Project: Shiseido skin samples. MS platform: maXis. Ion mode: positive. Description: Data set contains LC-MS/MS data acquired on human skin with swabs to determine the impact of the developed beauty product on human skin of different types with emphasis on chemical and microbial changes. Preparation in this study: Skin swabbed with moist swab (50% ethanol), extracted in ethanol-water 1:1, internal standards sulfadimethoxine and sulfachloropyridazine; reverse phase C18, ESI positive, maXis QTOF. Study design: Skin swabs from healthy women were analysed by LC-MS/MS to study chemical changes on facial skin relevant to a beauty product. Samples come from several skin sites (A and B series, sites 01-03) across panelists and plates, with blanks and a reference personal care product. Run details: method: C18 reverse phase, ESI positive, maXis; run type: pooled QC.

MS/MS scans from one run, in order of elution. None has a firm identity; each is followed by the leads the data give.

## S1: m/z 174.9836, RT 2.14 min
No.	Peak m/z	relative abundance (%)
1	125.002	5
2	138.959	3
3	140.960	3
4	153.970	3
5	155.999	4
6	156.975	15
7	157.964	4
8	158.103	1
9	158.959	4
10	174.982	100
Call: Likely inorganic or metal-containing ion. This scan alone may not settle the call. Confidence 0.73.

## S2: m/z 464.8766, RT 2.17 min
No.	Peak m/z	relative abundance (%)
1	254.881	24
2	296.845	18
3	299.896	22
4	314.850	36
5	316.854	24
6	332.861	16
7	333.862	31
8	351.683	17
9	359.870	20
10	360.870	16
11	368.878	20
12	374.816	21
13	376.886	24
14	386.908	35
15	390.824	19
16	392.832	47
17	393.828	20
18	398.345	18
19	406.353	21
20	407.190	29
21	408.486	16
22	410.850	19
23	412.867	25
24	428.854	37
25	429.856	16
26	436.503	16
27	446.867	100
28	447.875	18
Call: Losses from the precursor: H2O to 446.867, 2 H2O to 428.854. No confident formula. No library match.

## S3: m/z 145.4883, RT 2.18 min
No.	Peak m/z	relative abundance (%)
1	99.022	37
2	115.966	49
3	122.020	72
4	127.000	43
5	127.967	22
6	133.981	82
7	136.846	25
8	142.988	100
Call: Likely inorganic or metal-containing ion. This scan alone may not settle the call. Confidence 0.73.

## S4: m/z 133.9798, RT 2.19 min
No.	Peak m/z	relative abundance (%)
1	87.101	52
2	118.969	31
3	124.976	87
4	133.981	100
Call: Likely inorganic or metal-containing ion. This scan alone may not settle the call. Confidence 0.74.

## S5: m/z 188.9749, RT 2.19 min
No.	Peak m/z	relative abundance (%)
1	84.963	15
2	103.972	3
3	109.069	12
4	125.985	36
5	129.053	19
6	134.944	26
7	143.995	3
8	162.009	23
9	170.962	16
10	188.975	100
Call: Likely inorganic or metal-containing ion. Confidence 0.80.

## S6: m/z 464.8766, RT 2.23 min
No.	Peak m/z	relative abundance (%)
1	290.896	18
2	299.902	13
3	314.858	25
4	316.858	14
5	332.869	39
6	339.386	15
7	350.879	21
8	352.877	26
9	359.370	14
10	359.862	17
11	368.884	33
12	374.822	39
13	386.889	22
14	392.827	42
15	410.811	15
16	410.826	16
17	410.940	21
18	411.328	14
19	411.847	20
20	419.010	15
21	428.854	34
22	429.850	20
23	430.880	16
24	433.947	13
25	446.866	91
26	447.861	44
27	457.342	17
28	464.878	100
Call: Losses from the precursor: H2O to 446.866, 2 H2O to 428.854. No confident formula. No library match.

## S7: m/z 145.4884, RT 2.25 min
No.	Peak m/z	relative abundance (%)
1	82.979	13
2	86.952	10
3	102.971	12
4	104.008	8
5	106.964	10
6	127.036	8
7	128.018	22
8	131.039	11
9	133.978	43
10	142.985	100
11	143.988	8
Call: Likely inorganic or metal-containing ion. Confidence 0.80.

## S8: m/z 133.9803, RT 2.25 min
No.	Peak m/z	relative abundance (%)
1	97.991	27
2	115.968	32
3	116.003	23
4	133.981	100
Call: Likely inorganic or metal-containing ion. This scan alone may not settle the call. Confidence 0.68.

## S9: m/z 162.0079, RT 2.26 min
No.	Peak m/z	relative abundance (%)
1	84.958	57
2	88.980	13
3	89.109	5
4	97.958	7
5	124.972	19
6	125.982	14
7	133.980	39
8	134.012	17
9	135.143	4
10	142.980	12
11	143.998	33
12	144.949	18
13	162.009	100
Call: Likely inorganic or metal-containing ion. This scan alone may not settle the call. Confidence 0.70.

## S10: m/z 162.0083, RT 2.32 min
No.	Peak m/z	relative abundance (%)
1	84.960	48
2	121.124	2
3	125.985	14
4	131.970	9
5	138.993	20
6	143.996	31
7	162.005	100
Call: Likely inorganic or metal-containing ion. Confidence 0.80.

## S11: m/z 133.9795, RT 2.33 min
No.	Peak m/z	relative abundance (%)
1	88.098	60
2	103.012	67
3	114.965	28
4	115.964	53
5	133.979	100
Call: Likely inorganic or metal-containing ion. This scan alone may not settle the call. Confidence 0.76.

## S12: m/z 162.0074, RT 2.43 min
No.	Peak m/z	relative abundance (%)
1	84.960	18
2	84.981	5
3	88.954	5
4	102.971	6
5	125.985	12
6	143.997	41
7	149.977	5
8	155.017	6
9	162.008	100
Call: Likely inorganic or metal-containing ion. Confidence 0.80.

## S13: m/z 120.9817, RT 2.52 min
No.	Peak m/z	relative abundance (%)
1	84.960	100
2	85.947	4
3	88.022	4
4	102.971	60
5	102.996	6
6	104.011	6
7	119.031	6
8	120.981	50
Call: Likely inorganic or metal-containing ion. This scan alone may not settle the call. Confidence 0.78.

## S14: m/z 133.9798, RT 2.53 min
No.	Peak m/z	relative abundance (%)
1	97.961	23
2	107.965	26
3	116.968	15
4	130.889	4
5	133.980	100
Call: Likely inorganic or metal-containing ion. This scan alone may not settle the call. Confidence 0.75.

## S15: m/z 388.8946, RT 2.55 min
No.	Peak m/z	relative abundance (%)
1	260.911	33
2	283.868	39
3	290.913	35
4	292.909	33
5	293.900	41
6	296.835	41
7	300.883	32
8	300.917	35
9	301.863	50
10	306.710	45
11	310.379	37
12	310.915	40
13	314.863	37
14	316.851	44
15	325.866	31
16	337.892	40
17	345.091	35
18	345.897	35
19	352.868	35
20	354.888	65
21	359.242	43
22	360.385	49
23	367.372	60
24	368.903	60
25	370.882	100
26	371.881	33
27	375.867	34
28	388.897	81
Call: Losses from the precursor: H2O to 370.882. No confident formula. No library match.

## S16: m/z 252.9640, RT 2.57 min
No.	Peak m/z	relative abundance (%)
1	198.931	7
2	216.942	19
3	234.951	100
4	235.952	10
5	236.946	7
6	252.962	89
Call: Likely inorganic or metal-containing ion. Confidence 0.80.

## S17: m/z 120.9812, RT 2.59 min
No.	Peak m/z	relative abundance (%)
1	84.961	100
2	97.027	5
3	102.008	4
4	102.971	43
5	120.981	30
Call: Likely inorganic or metal-containing ion. Confidence 0.80.

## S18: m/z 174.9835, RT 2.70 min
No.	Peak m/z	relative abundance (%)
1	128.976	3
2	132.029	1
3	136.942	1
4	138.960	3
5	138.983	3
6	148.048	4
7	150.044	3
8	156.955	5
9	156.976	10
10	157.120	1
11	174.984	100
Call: Likely inorganic or metal-containing ion. This scan alone may not settle the call. Confidence 0.78.

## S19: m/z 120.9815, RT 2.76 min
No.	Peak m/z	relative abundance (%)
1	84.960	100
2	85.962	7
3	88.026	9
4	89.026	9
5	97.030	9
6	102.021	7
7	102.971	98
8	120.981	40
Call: Likely inorganic or metal-containing ion. This scan alone may not settle the call. Confidence 0.71.
